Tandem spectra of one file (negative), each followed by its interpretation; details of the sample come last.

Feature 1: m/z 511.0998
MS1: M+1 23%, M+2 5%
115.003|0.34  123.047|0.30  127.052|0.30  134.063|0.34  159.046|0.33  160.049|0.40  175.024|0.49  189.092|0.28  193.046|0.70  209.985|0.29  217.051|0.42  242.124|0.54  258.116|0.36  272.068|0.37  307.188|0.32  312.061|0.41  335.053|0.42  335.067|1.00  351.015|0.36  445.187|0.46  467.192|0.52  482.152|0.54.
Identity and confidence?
Neutral losses: C6H8O6 to 335.067. Retention time: 2.7 min. Energy setting: 15.

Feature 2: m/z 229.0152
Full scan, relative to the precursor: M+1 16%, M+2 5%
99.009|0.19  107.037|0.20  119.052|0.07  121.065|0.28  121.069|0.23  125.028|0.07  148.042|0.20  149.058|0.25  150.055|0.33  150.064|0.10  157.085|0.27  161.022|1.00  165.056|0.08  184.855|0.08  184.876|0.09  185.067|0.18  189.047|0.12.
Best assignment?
Tentative composition C9H9O5S-. A better scan would help confirm this. Much of the strong signal is not assigned to this ion. Retention time: 3.3 min. Energy setting: 15.

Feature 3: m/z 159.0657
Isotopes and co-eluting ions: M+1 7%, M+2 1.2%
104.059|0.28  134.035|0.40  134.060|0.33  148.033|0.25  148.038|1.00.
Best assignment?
Tentative composition C7H11O4-. Much of the strong signal is not assigned to this ion. Retention time: 2.4 min. Energy setting: 15.

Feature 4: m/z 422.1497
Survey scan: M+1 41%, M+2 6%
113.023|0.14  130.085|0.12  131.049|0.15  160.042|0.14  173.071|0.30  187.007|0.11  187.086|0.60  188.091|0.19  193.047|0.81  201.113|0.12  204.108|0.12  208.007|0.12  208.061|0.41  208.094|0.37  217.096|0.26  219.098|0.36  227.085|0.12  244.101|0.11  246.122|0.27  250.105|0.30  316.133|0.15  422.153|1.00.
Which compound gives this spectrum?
Unassigned. Retention time: 2.7 min. Energy setting: 15.

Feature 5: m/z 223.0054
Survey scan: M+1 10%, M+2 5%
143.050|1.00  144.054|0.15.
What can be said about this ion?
Tentative composition C8H8NaO4S-. This ion alone may not settle the call. Much of the strong signal is not assigned to this ion. Retention time: 4.9 min. Energy setting: 15.

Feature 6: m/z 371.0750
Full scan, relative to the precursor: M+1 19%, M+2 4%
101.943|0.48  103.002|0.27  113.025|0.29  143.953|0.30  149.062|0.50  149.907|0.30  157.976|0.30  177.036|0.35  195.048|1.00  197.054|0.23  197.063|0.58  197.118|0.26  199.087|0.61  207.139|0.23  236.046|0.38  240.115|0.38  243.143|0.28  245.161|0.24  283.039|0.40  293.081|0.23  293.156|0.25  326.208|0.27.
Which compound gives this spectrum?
No confident match or formula. Retention time: 3.8 min. Energy setting: 15.

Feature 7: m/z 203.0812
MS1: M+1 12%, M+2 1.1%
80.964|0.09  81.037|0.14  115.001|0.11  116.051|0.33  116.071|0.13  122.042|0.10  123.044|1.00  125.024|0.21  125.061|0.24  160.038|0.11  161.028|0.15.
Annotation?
Ranked ion formulas (unconfirmed): C11H11N2O2- (score 0.52, explains 49%). The first would be C11H12N2O2 as [M-H]-. Under C11H11N2O2-: fragment formulas: 125.061 C7H9O2-, 123.044 C7H7O2-, 116.051 C8H6N-. Retention time: 2.1 min. Energy setting: 15.

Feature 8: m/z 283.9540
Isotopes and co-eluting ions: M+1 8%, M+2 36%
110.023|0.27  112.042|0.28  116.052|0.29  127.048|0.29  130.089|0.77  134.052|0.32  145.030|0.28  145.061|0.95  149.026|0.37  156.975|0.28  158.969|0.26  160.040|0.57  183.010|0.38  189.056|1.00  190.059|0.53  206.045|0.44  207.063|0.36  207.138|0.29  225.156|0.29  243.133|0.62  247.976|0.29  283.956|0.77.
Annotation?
Neutral losses: HCl to 247.976. Retention time: 2.1 min. Energy setting: 15.

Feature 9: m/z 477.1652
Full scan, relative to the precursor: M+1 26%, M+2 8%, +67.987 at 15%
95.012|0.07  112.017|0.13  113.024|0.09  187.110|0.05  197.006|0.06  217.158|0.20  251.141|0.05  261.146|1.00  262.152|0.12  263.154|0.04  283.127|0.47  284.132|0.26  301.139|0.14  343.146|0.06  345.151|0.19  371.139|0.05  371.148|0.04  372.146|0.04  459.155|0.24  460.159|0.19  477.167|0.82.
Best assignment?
Neutral losses: H2O to 459.155. Ranked ion formulas (unconfirmed): C19H30N2O10P- (score 0.12, explains 96%). Retention time: 4.5 min. Energy setting: 15.

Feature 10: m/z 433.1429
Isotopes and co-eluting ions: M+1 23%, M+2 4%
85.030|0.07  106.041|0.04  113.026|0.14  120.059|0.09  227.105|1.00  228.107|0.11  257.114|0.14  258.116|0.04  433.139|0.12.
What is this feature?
Neutral losses: C6H8O6 to 257.114. Ranked ion formulas (unconfirmed): C21H25N2O6S- (score 0.35, explains 88%). Retention time: 3.7 min. Energy setting: 15.

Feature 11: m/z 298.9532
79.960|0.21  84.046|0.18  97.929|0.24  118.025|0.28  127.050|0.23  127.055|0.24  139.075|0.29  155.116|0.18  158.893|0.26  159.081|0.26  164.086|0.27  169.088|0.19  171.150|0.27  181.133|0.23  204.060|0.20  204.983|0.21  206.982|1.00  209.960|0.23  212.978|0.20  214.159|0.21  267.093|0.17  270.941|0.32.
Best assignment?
Unknown. Retention time: 2.3 min. Energy setting: 15.

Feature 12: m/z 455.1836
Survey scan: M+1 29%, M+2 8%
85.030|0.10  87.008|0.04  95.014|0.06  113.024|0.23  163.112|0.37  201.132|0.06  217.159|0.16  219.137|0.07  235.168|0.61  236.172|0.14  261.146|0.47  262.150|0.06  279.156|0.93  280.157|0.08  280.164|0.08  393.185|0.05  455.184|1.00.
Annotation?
Ranked ion formulas (unconfirmed): C24H27N2O7- (score 0.37, explains 94%); C21H31N2O7S- (score 0.08, explains 100%). Retention time: 4.5 min. Energy setting: 15.

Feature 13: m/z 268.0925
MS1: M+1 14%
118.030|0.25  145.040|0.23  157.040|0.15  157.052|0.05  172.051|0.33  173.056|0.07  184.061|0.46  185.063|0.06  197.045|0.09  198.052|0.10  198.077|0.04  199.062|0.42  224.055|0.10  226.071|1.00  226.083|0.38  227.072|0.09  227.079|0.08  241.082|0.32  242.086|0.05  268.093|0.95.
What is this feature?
Neutral losses: HCN to 241.082, C2H2O to 226.083. Ranked ion formulas (unconfirmed): C11H14N3O5- (score 0.74, explains 91%). The first would be C11H15N3O5 as [M-H]-. Under C11H14N3O5-: assigned ions: 241.082 C10H13N2O5-, 226.083 C9H12N3O4-, 226.071 C10H12NO5-, 224.055 C10H10NO5-, 199.062 C9H11O5-, 198.077 C9H12NO4-, 198.052 C7H8N3O4-, 197.045 C9H9O5-, 184.061 C8H10NO4-, 172.051 C9H6N3O-, 157.040 C9H5N2O-, 145.040 C8H5N2O-, 118.030 C7H4NO-. Retention time: 1.9 min. Energy setting: 15.

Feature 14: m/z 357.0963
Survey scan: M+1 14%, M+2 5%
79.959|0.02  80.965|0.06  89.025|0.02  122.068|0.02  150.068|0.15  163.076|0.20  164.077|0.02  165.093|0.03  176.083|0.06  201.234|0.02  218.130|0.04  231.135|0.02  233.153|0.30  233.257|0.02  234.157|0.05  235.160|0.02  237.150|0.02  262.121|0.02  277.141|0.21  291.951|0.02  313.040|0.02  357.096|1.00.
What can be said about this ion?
Neutral losses: SO3 to 277.141. Retention time: 3.7 min. Energy setting: 15.

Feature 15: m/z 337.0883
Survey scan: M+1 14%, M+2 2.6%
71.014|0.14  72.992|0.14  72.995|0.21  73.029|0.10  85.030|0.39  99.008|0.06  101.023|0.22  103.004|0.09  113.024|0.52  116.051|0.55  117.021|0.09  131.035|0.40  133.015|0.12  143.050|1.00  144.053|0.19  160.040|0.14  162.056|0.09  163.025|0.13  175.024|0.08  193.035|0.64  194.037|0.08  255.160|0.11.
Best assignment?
Ranked ion formulas (unconfirmed): C11H17N2O10- (score 0.49, explains 88%). Retention time: 2.6 min. Energy setting: 15.

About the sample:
Instrument: Waters SYNAPT G2-S
